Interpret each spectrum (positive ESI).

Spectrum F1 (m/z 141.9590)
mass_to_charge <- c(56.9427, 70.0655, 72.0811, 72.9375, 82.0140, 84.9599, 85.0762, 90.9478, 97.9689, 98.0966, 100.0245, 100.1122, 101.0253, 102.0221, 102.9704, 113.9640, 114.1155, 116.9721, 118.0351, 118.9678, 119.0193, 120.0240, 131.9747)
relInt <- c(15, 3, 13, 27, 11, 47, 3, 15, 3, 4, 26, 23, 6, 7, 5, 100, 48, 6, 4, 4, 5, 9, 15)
Likely inorganic or metal-containing ion. Estimated probability 0.80. Eluted at 12 s.

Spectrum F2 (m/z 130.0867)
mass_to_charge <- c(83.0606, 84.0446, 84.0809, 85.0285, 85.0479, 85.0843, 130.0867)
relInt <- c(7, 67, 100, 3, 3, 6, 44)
[M+H]+ of C6H11NO2; best candidate, uncertain: Pipecolic acid, O=C(O)C1CCCCN1. Estimated probability 0.69. Eluted at 13 s.
Annotated peaks: 84.0446 C4H6NO+ (C2H6O lost) | 84.0809 C5H10N+ (CH2O2 lost) | 130.0867 C6H12NO2+ precursor
Ranked candidates for C6H11NO2 [M+H]+: Pipecolic acid, O=C(O)C1CCCCN1: 69% | none of these: 31%

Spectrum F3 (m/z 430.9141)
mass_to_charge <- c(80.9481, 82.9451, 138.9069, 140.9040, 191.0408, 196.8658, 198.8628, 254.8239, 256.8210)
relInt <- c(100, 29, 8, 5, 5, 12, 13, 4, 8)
Likely inorganic or metal-containing ion. Estimated probability 0.80. Eluted at 14 s.

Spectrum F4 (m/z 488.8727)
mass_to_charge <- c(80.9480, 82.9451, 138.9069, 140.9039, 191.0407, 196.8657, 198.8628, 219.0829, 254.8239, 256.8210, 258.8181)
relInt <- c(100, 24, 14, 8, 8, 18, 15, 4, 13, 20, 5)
Likely inorganic or metal-containing ion. Estimated probability 0.80. Eluted at 14 s.

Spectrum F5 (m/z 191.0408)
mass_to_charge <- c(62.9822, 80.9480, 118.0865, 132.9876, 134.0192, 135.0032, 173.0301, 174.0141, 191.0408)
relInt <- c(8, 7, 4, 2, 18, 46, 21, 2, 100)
Losses from the precursor: H2O to 173.0301. Eluted at 15 s.

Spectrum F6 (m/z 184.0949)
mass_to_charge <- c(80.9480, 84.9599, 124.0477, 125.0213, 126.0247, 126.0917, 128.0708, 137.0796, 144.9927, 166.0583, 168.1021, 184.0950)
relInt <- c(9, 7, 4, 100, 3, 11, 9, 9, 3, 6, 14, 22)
[M+Na]+ of C7H15NO3; best candidate, uncertain: Carnitine, C[N+](C)(C)CC(O)CC(=O)O. This scan alone may not settle the call. Estimated probability 0.50. Eluted at 16 s.
Annotated peaks: 125.0213 C4H6NaO3+ (C3H9N lost) | 126.0917 C7H12NO+ (H3NaO2 lost) | 128.0708 C6H10NO2+ (CH5NaO lost) | 184.0950 C7H15NNaO3+ precursor
Ranked candidates for C7H16NO3 [M+Na]+: Carnitine, C[N+](C)(C)CC(O)CC(=O)O: 50% | none of these: 50%

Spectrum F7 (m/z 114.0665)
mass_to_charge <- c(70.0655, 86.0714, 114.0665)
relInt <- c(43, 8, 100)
The ion is C4H8N3O+. Eluted at 16 s.

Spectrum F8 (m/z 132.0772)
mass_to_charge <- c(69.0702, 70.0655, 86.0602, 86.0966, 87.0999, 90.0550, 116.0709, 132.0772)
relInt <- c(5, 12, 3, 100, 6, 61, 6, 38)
[M+H]+ of C4H9N3O2, probably Creatine, CN(CC(=O)O)C(=N)N. Eluted at 17 s.

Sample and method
Source: Homo sapiens
MS platform: Q Exactive
Study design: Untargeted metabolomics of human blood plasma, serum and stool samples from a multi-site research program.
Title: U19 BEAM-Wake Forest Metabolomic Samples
